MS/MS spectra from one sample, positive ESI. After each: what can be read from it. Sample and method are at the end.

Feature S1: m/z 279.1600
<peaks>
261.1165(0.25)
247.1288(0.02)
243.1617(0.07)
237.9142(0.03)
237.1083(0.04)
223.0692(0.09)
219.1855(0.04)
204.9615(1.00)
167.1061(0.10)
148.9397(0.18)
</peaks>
Ion formula probably C16H23O4+. This scan alone may not settle the call. Much of the strong signal is not assigned to this ion. Retention 15.9 min.

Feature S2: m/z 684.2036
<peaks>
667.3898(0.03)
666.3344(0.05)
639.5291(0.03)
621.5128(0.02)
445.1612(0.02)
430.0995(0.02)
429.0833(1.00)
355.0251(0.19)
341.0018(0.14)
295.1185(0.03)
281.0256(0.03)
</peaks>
Likely siloxane background ion. This scan alone may not settle the call. Retention 16.0 min.

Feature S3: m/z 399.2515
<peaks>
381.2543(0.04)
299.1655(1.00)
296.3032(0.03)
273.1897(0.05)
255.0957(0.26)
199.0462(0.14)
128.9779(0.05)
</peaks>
Composition C18H40O7P+; not identified further. This scan alone may not settle the call. Much of the strong signal is not assigned to this ion. Retention 16.0 min.

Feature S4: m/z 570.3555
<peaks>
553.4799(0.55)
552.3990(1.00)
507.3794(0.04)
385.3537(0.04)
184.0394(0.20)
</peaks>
Composition C30H53NO7P+; not identified further. This scan alone may not settle the call. Much of the strong signal is not assigned to this ion. Retention 16.0 min.

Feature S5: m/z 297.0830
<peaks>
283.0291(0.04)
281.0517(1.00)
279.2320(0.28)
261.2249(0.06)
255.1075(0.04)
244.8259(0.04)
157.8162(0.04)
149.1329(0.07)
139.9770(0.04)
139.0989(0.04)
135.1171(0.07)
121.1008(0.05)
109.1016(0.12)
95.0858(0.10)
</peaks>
Likely siloxane background ion. Retention 15.4 min.

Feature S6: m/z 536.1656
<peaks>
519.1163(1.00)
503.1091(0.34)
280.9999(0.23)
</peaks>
Likely siloxane background ion. This scan alone may not settle the call. Retention 17.0 min.

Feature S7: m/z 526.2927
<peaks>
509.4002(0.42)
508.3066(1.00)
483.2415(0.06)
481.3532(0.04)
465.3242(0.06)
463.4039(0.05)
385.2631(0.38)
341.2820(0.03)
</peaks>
Ion formula probably C27H45NO7P+. Much of the strong signal is not assigned to this ion. Retention 15.6 min.

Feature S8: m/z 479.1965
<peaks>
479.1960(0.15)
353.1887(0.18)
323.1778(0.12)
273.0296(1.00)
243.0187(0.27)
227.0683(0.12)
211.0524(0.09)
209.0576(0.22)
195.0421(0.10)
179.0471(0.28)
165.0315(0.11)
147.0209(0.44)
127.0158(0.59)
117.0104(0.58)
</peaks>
Likely formula C21H36O8P2 ([M+H]+, ion C21H37O8P2+). Retention 14.6 min.
Annotated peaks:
479.1960 C21H37O8P2+ (precursor)
353.1887 C19H30O4P+ (C2H7O4P lost)
323.1778 C18H28O3P+ (C3H9O5P lost)
273.0296 C7H15O7P2+
243.0187 C6H13O6P2+
211.0524 C10H12O3P+
209.0576 C7H14O5P+
195.0421 C6H12O5P+
179.0471 C6H12O4P+
165.0315 C5H10O4P+
147.0209 C5H8O3P+
127.0158 C2H8O4P+
Structure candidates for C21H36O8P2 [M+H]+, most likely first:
COP(=O)(OC)OCC1(CO)COP(Oc2ccc(C(C)(C)C)cc2C(C)(C)C)OC1 (in silico) 0.13
something else 0.87

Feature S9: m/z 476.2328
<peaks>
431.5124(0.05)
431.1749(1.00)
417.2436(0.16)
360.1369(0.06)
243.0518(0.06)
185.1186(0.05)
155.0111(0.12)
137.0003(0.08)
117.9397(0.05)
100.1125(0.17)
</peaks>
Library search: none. No confident formula. Losses from the precursor: C2H7N to 431.1749. Fragments with one fitting formula: 100.1125 C6H14N+. Retention 15.1 min.

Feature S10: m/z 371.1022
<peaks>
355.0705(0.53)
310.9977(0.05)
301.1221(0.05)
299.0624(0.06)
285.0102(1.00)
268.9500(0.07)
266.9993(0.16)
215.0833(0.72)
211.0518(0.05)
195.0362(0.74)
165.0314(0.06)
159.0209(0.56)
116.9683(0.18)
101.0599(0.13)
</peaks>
Likely siloxane background ion. This scan alone may not settle the call. Retention 14.4 min.

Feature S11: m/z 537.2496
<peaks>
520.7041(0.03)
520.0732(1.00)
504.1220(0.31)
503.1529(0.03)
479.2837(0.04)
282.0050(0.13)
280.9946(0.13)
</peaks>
Likely siloxane background ion. This scan alone may not settle the call. Retention 14.7 min.

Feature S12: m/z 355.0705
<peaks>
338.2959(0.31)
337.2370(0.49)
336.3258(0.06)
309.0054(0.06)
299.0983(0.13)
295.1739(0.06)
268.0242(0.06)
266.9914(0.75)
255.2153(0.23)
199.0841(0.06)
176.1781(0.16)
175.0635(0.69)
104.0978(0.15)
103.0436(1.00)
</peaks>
Likely siloxane background ion. This scan alone may not settle the call. Retention 15.0 min.

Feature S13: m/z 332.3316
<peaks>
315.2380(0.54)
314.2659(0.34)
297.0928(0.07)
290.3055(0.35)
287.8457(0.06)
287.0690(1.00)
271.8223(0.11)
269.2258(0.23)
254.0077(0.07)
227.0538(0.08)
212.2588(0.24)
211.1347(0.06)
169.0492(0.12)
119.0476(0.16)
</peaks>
Ion formula probably C23H42N+. This scan alone may not settle the call. Much of the strong signal is not assigned to this ion. Retention 16.9 min.

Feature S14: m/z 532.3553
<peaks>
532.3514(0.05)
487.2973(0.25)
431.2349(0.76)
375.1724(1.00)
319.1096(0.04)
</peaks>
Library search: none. Candidate ion formulas, none certain: C31H51NO4P+, score 0.36. Losses from the precursor: C2H7N to 487.2973. Retention 16.5 min.

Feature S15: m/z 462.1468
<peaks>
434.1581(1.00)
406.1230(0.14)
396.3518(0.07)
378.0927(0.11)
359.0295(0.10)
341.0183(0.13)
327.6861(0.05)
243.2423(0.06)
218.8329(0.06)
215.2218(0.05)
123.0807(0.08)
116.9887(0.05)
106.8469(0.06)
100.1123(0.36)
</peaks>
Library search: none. No confident formula. Fragments with one fitting formula: 123.0807 C8H11O+, 100.1123 C6H14N+. Retention 17.0 min.

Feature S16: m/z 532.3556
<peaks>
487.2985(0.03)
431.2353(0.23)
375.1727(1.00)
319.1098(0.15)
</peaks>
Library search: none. Candidate ion formulas, none certain: C31H51NO4P+, score 0.24. Retention 15.4 min.

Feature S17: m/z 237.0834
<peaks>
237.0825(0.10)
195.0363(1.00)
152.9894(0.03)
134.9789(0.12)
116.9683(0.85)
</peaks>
Reads as calcium adduct ion (CaC8H21O3S+). Retention 15.4 min.

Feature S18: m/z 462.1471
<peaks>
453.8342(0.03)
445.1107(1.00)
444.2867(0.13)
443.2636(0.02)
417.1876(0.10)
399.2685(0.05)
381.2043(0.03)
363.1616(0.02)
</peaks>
Likely siloxane background ion. This scan alone may not settle the call. Retention 16.0 min.

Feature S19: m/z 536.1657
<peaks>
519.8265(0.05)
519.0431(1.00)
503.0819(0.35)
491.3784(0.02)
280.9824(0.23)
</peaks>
Likely siloxane background ion. This scan alone may not settle the call. Retention 15.9 min.

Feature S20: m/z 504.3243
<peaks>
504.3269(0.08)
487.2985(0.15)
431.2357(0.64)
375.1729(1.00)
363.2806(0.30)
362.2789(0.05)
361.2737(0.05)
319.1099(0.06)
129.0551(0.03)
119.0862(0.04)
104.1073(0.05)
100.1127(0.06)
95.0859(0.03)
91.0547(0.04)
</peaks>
Ion formula probably C29H47NO4P+. Retention 14.6 min.
Annotated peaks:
504.3269 C29H47NO4P+ (precursor)
487.2985 C29H44O4P+ (NH3 lost)
431.2357 C25H36O4P+ (C4H11N lost)
375.1729 C21H28O4P+ (C8H19N lost)
319.1099 C17H20O4P+ (C12H27N lost)
Structure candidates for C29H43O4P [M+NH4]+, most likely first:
CC(C)(C)c1cc2c(c(C(C)(C)C)c1)OP(=O)(O)Oc1c(cc(C(C)(C)C)cc1C(C)(C)C)C2 0.28
something else 0.72

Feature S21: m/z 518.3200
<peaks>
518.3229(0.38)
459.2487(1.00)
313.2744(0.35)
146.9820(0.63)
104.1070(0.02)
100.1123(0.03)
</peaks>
Likely formula C24H50NO7P ([M+Na]+, ion C24H50NNaO7P+). Retention 16.7 min.
Annotated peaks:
518.3229 C24H50NNaO7P+ (precursor)
459.2487 C21H41NaO7P+ (C3H9N lost)
313.2744 C19H37O3+
146.9820 C2H5NaO4P+

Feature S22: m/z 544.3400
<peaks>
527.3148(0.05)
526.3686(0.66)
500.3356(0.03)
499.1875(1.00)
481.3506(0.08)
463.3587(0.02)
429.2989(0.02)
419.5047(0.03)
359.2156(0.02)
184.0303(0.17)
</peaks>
Composition C28H51NO7P+; not identified further. This scan alone may not settle the call. Much of the strong signal is not assigned to this ion. Retention 16.5 min.

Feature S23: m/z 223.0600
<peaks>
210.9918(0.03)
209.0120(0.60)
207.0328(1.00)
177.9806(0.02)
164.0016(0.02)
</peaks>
Likely siloxane background ion. Retention 14.5 min.

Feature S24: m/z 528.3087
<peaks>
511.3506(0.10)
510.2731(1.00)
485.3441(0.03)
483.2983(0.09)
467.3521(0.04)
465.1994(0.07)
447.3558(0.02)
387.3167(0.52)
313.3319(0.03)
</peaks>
Composition C27H47NO7P+; not identified further. Class: Glycerophospholipids. This scan alone may not settle the call. Retention 16.3 min.
Annotated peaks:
510.2731 C27H43O7P+•

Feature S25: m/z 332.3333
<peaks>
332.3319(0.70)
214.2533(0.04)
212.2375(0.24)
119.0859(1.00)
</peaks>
[M]+ of C23H42N; a weak lead is dodecyl-[(4-ethylphenyl)methyl]-dimethylazanium, CCCCCCCCCCCC[N+](C)(C)Cc1ccc(CC)cc1 or something close to it. Class: Benzene and substituted derivatives. Retention 15.8 min.
Annotated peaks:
332.3319 C23H42N+ (precursor)
214.2533 C14H32N+ (C9H10 lost)
212.2375 C14H30N+ (C9H12 lost)
119.0859 C9H11+
Structure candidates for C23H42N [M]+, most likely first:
dodecyl-[(4-ethylphenyl)methyl]-dimethylazanium, CCCCCCCCCCCC[N+](C)(C)Cc1ccc(CC)cc1 0.42
something else 0.58

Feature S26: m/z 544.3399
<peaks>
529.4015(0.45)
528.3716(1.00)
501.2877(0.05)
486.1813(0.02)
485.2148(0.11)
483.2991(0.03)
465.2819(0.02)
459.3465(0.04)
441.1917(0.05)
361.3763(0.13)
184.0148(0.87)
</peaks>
Composition C28H51NO7P+; not identified further. This scan alone may not settle the call. Much of the strong signal is not assigned to this ion. Retention 16.1 min.

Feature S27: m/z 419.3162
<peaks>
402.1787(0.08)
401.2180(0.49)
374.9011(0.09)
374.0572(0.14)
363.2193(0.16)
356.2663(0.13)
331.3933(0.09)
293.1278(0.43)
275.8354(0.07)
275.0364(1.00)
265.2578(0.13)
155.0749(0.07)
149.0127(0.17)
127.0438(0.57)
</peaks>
Ion formula probably C26H43O4+. This scan alone may not settle the call. Much of the strong signal is not assigned to this ion. Retention 16.2 min.

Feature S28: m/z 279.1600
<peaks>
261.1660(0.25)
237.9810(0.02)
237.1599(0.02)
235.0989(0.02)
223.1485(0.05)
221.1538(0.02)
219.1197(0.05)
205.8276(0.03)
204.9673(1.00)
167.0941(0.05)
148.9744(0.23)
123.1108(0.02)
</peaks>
Composition C16H23O4+; not identified further. This scan alone may not settle the call. Much of the strong signal is not assigned to this ion. Retention 16.9 min.

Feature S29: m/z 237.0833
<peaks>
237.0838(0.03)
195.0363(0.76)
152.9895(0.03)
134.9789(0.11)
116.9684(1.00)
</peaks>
Reads as calcium adduct ion (CaC8H21O3S+). Retention 16.4 min.

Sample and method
Sample origin: Mus musculus
MS platform: LTQ Orbitrap Velos
Material: lung
Method: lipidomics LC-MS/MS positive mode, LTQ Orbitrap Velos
Time: 2 days
Treatment: mock infection (PBS)
Data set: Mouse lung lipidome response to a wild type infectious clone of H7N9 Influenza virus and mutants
